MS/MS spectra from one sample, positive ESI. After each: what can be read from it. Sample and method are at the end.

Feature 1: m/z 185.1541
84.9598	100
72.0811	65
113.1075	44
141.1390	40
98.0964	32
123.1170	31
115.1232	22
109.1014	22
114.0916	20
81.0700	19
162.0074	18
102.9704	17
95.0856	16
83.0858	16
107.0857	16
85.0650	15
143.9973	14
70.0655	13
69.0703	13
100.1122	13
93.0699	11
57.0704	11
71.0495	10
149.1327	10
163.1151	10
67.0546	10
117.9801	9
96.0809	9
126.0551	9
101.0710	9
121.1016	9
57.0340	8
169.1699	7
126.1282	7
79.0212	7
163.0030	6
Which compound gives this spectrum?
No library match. No formula scored well. Small ions: 141.1390 C8H17N2+, 126.1282 C8H16N+, 123.1170 C9H15+, 115.1232 C6H15N2+, 114.0916 C6H12NO+, 113.1075 C6H13N2+, 109.1014 C8H13+, 95.0856 C7H11+, 85.0650 C5H9O+, 83.0858 C6H11+, 81.0700 C6H9+, 71.0495 C4H7O+, 69.0703 C5H9+, 67.0546 C5H7+, 57.0704 C4H9+, 57.0340 C3H5O+. Retention 3.4 min.

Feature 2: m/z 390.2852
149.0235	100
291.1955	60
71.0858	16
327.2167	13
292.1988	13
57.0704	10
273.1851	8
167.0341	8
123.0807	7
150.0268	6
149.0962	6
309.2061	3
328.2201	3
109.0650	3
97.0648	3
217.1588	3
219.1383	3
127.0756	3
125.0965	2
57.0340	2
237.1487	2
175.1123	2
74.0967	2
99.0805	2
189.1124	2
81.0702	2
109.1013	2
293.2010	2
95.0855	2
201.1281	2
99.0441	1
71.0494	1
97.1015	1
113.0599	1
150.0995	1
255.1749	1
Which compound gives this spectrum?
Tentative composition C20H40NO6+. Another ion of the same compound would help confirm this. Estimated probability 0.53. Retention 3.5 min.
Assigned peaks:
327.2167 C18H31O5+ loss of C2H9NO
291.1955 C18H27O3+ loss of C2H13NO3
273.1851 C18H25O2+ loss of C2H15NO4
167.0341 C8H7O4+
149.0962 C10H13O+
149.0235 C8H5O3+
123.0807 C8H11O+
71.0858 C5H11+
57.0704 C4H9+

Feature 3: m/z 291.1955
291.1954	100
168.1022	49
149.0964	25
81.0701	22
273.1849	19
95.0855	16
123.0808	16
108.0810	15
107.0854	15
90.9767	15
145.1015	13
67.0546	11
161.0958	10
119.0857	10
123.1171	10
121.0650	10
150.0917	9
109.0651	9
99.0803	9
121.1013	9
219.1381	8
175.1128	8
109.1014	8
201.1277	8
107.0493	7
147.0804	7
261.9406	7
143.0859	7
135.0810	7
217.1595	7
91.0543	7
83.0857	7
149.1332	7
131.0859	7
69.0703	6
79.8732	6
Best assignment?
The ion is C18H27O3+. Estimated probability 1.00. Retention 3.5 min.
Assigned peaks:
291.1954 precursor
273.1849 C18H25O2+ loss of H2O
219.1381 C14H19O2+ loss of C4H8O
217.1595 C15H21O+ loss of C3H6O2
201.1277 C14H17O+ loss of C4H10O2
175.1128 C12H15O+ loss of C6H12O2
161.0958 C11H13O+ loss of C7H14O2
149.1332 C11H17+ loss of C7H10O3
149.0964 C10H13O+ loss of C8H14O2
147.0804 C10H11O+ loss of C8H16O2
145.1015 C11H13+ loss of C7H14O3
143.0859 C11H11+ loss of C7H16O3
135.0810 C9H11O+ loss of C9H16O2
131.0859 C10H11+ loss of C8H16O3
123.1171 C9H15+ loss of C9H12O3
123.0808 C8H11O+ loss of C10H16O2
121.1013 C9H13+ loss of C9H14O3
121.0650 C8H9O+ loss of C10H18O2
119.0857 C9H11+ loss of C9H16O3
109.1014 C8H13+ loss of C10H14O3
109.0651 C7H9O+ loss of C11H18O2
107.0854 C8H11+ loss of C10H16O3
107.0493 C7H7O+ loss of C11H20O2
99.0803 C6H11O+ loss of C12H16O2
95.0855 C7H11+ loss of C11H16O3
91.0543 C7H7+
83.0857 C6H11+
81.0701 C6H9+
69.0703 C5H9+
67.0546 C5H7+

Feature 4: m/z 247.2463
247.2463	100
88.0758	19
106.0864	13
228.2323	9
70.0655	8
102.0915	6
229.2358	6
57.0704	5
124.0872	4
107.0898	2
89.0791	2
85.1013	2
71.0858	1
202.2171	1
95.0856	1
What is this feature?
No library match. No formula scored well. Precursor loses H2O to 229.2358. Retention 3.5 min.

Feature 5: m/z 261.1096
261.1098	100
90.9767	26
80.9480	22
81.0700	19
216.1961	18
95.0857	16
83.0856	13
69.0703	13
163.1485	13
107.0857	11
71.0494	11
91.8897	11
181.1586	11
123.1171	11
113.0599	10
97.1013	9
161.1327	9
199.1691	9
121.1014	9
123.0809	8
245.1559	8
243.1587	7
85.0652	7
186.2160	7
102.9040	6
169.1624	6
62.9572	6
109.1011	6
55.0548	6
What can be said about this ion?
Likely formula C13H18O4 ([M+Na]+, ion C13H18NaO4+). Likely class: Benzene and substituted derivatives. Another ion of the same compound would help confirm this. Estimated probability 0.86. Retention 3.5 min.
Assigned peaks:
261.1098 precursor
123.1171 C9H15+ loss of C4H3NaO4
123.0809 C8H11O+ loss of C5H7NaO3
121.1014 C9H13+ loss of C4H5NaO4
113.0599 C6H9O2+ loss of C7H9NaO2
109.1011 C8H13+ loss of C5H5NaO4
107.0857 C8H11+ loss of C5H7NaO4
97.1013 C7H13+ loss of C6H5NaO4
95.0857 C7H11+ loss of C6H7NaO4
85.0652 C5H9O+ loss of C8H9NaO3
83.0856 C6H11+ loss of C7H7NaO4
81.0700 C6H9+ loss of C7H9NaO4
71.0494 C4H7O+ loss of C9H11NaO3
69.0703 C5H9+ loss of C8H9NaO4
55.0548 C4H7+

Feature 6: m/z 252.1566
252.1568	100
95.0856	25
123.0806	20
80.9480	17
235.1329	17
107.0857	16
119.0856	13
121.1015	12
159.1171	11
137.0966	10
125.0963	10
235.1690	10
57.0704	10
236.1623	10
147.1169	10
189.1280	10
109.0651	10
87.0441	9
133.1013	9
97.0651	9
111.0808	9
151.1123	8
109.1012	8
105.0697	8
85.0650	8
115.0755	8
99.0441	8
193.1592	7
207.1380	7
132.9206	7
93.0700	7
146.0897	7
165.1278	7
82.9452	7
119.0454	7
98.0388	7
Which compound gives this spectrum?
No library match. No formula scored well. Small ions: 125.0963 C8H13O+, 115.0755 C6H11O2+, 111.0808 C7H11O+, 109.1012 C8H13+, 99.0441 C5H7O2+, 97.0651 C6H9O+, 95.0856 C7H11+, 87.0441 C4H7O2+, 85.0650 C5H9O+, 57.0704 C4H9+. Retention 3.5 min.

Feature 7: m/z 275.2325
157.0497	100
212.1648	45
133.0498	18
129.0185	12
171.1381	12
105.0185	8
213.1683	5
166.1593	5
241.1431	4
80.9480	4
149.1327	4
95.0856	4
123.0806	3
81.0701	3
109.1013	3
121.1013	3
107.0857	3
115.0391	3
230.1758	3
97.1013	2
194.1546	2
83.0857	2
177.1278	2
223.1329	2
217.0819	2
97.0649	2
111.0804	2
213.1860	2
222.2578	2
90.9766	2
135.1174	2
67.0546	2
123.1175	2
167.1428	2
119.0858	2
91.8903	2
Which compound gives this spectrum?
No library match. No formula scored well. Small ions: 171.1381 C10H19O2+. Retention 3.5 min.

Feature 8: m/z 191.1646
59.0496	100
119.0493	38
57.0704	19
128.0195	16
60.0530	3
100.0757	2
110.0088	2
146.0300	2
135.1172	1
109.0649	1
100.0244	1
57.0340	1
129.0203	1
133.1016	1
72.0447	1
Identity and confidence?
Likely formula C10H22O3 ([M+H]+, ion C10H23O3+). A better scan would help confirm this. Estimated probability 0.86. Retention 3.6 min.
Assigned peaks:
59.0496 C3H7O+ loss of C7H16O2
57.0704 C4H9+ loss of C6H14O3
Structure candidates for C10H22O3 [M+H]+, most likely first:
1-(1-butoxypropan-2-yloxy)propan-2-ol, CCCCOCC(C)OCC(C)O, p=22%
2-(2-butoxypropoxy)propan-1-ol, CCCCOC(C)COC(C)CO, p=4%
3-(3-butoxypropoxy)propan-1-ol, CCCCOCCCOCCCO (in silico), p=3%
other, p=71%

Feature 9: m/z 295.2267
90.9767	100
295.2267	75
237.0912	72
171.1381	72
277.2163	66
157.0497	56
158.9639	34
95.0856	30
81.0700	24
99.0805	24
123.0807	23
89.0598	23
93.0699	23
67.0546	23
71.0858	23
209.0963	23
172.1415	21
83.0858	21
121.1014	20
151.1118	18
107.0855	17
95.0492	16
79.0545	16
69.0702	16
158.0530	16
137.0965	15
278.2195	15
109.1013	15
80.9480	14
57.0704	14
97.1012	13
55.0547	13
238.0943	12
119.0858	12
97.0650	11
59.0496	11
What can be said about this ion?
Likely formula C18H30O3 ([M+H]+, ion C18H31O3+). Estimated probability 0.78. Retention 3.6 min.
Assigned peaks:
295.2267 precursor
277.2163 C18H29O2+ loss of H2O
171.1381 C10H19O2+ loss of C8H12O
151.1118 C10H15O+ loss of C8H16O2
137.0965 C9H13O+ loss of C9H18O2
123.0807 C8H11O+ loss of C10H20O2
121.1014 C9H13+ loss of C9H18O3
119.0858 C9H11+ loss of C9H20O3
109.1013 C8H13+ loss of C10H18O3
107.0855 C8H11+ loss of C10H20O3
99.0805 C6H11O+ loss of C12H20O2
97.1012 C7H13+ loss of C11H18O3
97.0650 C6H9O+ loss of C12H22O2
95.0856 C7H11+
95.0492 C6H7O+
93.0699 C7H9+
83.0858 C6H11+
81.0700 C6H9+
79.0545 C6H7+
71.0858 C5H11+
69.0702 C5H9+
67.0546 C5H7+
59.0496 C3H7O+
57.0704 C4H9+
55.0547 C4H7+

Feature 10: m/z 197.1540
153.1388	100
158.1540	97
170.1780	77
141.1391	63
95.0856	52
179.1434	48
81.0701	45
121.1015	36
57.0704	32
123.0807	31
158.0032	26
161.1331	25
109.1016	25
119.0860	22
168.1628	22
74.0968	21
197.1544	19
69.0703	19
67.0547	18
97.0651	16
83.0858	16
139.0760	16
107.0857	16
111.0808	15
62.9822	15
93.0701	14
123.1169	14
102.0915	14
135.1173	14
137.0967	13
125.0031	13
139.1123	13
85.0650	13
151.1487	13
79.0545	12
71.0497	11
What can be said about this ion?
The ion is C12H21O2+. Estimated probability 0.91. Retention 3.6 min.
Assigned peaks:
197.1544 precursor
179.1434 C12H19O+ loss of H2O
161.1331 C12H17+ loss of 2 H2O
151.1487 C11H19+ loss of CH2O2
139.1123 C9H15O+ loss of C3H6O
139.0760 C8H11O2+ loss of C4H10
137.0967 C9H13O+ loss of C3H8O
135.1173 C10H15+ loss of C2H6O2
123.1169 C9H15+ loss of C3H6O2
123.0807 C8H11O+ loss of C4H10O
121.1015 C9H13+ loss of C3H8O2
119.0860 C9H11+ loss of C3H10O2
111.0808 C7H11O+ loss of C5H10O
109.1016 C8H13+ loss of C4H8O2
107.0857 C8H11+ loss of C4H10O2
97.0651 C6H9O+ loss of C6H12O
95.0856 C7H11+ loss of C5H10O2
93.0701 C7H9+ loss of C5H12O2
85.0650 C5H9O+ loss of C7H12O
83.0858 C6H11+ loss of C6H10O2
81.0701 C6H9+ loss of C6H12O2
79.0545 C6H7+ loss of C6H14O2
71.0497 C4H7O+ loss of C8H14O
69.0703 C5H9+ loss of C7H12O2
67.0547 C5H7+ loss of C7H14O2
57.0704 C4H9+ loss of C8H12O2

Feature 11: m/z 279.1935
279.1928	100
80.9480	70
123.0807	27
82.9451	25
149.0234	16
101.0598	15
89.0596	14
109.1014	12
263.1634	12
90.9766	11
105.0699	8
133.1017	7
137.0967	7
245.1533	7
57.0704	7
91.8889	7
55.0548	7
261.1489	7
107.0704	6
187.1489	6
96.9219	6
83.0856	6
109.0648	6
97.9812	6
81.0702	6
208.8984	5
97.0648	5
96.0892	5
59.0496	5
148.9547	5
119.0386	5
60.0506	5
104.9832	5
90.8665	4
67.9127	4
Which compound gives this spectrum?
Tentative composition C20H24N+. The selected precursor is its M+1 isotope peak. Retention 3.7 min.

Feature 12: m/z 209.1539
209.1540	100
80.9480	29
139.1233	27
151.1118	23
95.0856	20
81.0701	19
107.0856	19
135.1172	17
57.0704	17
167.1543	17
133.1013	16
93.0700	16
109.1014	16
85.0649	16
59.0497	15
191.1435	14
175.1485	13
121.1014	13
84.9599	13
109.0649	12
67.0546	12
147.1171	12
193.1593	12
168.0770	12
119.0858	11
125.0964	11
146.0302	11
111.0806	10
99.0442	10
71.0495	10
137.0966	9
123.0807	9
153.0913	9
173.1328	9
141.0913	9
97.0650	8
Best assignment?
Likely formula C13H20O2 ([M+H]+, ion C13H21O2+). Estimated probability 0.84. Retention 3.7 min.
Assigned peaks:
209.1540 precursor
191.1435 C13H19O+ loss of H2O
173.1328 C13H17+ loss of 2 H2O
153.0913 C9H13O2+ loss of C4H8
151.1118 C10H15O+ loss of C3H6O
147.1171 C11H15+ loss of C2H6O2
141.0913 C8H13O2+ loss of C5H8
137.0966 C9H13O+ loss of C4H8O
135.1172 C10H15+ loss of C3H6O2
133.1013 C10H13+ loss of C3H8O2
125.0964 C8H13O+ loss of C5H8O
123.0807 C8H11O+ loss of C5H10O
121.1014 C9H13+ loss of C4H8O2
119.0858 C9H11+ loss of C4H10O2
111.0806 C7H11O+ loss of C6H10O
109.1014 C8H13+ loss of C5H8O2
109.0649 C7H9O+ loss of C6H12O
107.0856 C8H11+ loss of C5H10O2
99.0442 C5H7O2+ loss of C8H14
97.0650 C6H9O+ loss of C7H12O
95.0856 C7H11+ loss of C6H10O2
93.0700 C7H9+ loss of C6H12O2
85.0649 C5H9O+ loss of C8H12O
81.0701 C6H9+ loss of C7H12O2
71.0495 C4H7O+ loss of C9H14O
67.0546 C5H7+ loss of C8H14O2
59.0497 C3H7O+ loss of C10H14O
57.0704 C4H9+ loss of C9H12O2

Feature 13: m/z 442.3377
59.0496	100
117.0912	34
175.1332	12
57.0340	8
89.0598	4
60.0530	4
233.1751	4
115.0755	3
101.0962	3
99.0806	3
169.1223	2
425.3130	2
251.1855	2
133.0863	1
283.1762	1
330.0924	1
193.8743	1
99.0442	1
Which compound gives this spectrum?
[M+NH4]+ of C21H44O8, probably PPG (7), CC(O)COC(C)COC(C)COC(C)COC(C)COC(C)COC(C)CO. Estimated probability 0.86. Retention 3.7 min.
Assigned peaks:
175.1332 C9H19O3+
117.0912 C6H13O2+
89.0598 C4H9O2+ (*COC(C)CO)
59.0496 C3H7O+
57.0340 C3H5O+
Structure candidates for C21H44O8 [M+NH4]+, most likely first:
PPG (7), CC(O)COC(C)COC(C)COC(C)COC(C)COC(C)COC(C)CO, p=86%
CC(O)COCC(C)OCC(C)OCC(C)OCC(C)OCC(C)OCC(C)O, p=3%
other, p=11%

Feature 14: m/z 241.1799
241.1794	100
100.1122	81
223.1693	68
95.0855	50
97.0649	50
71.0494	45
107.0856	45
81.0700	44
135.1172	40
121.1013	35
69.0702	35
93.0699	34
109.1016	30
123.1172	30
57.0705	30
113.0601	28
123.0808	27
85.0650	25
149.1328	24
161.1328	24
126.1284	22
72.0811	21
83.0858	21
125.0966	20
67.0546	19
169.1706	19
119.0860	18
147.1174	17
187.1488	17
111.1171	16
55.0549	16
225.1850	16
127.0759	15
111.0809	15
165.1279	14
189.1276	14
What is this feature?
Likely formula C14H24O3 ([M+H]+, ion C14H25O3+). Estimated probability 0.84. Retention 3.7 min.
Assigned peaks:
241.1794 precursor
223.1693 C14H23O2+ loss of H2O
189.1276 C13H17O+ loss of CH8O2
187.1488 C14H19+ loss of 3 H2O
165.1279 C11H17O+ loss of C3H8O2
161.1328 C12H17+ loss of C2H8O3
149.1328 C11H17+ loss of C3H8O3
147.1174 C11H15+ loss of C3H10O3
135.1172 C10H15+ loss of C4H10O3
127.0759 C7H11O2+ loss of C7H14O
125.0966 C8H13O+ loss of C6H12O2
123.1172 C9H15+ loss of C5H10O3
123.0808 C8H11O+ loss of C6H14O2
121.1013 C9H13+ loss of C5H12O3
119.0860 C9H11+ loss of C5H14O3
113.0601 C6H9O2+ loss of C8H16O
111.1171 C8H15+ loss of C6H10O3
111.0809 C7H11O+ loss of C7H14O2
109.1016 C8H13+ loss of C6H12O3
107.0856 C8H11+ loss of C6H14O3
97.0649 C6H9O+ loss of C8H16O2
95.0855 C7H11+ loss of C7H14O3
93.0699 C7H9+ loss of C7H16O3
85.0650 C5H9O+ loss of C9H16O2
83.0858 C6H11+ loss of C8H14O3
81.0700 C6H9+ loss of C8H16O3
71.0494 C4H7O+ loss of C10H18O2
69.0702 C5H9+ loss of C9H16O3
67.0546 C5H7+ loss of C9H18O3
57.0705 C4H9+ loss of C10H16O3
55.0549 C4H7+ loss of C10H18O3

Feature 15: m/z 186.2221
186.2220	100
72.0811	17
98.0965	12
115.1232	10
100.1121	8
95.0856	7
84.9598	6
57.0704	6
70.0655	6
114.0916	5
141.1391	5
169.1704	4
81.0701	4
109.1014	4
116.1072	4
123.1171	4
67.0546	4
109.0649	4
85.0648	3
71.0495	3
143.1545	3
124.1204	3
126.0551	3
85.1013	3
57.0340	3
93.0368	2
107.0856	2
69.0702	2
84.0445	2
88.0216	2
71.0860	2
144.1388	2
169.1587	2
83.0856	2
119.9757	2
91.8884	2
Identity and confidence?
Tentative composition C12H28N+. Retention 3.8 min.

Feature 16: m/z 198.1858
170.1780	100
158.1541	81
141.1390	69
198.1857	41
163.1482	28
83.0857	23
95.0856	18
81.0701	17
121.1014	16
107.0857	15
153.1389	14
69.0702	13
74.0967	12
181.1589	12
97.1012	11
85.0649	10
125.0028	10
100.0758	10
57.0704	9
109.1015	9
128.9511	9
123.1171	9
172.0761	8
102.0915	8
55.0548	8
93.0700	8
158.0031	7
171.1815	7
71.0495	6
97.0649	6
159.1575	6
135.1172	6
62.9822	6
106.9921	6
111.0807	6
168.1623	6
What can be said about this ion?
The ion is C12H24NO+. A better scan would help confirm this. Estimated probability 0.92. Retention 3.8 min.
Assigned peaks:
198.1857 precursor
181.1589 C12H21O+ loss of NH3
163.1482 C12H19+ loss of H2O + NH3
158.1541 C9H20NO+ loss of C3H4
135.1172 C10H15+ loss of C2H9NO
123.1171 C9H15+ loss of C3H9NO
121.1014 C9H13+ loss of C3H11NO
111.0807 C7H11O+ loss of C5H13N
109.1015 C8H13+ loss of C4H11NO
107.0857 C8H11+ loss of C4H13NO
97.1012 C7H13+ loss of C5H11NO
97.0649 C6H9O+ loss of C6H15N
95.0856 C7H11+ loss of C5H13NO
93.0700 C7H9+ loss of C5H15NO
85.0649 C5H9O+ loss of C7H15N
83.0857 C6H11+ loss of C6H13NO
81.0701 C6H9+ loss of C6H15NO
71.0495 C4H7O+ loss of C8H17N
69.0702 C5H9+ loss of C7H15NO
57.0704 C4H9+ loss of C8H15NO
55.0548 C4H7+ loss of C8H17NO

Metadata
Acquired on: Q Exactive
Study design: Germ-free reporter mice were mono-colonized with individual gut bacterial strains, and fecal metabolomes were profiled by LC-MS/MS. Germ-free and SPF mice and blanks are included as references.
Run type: blank
Data set: Mono-Colonized GF Reporter Mice
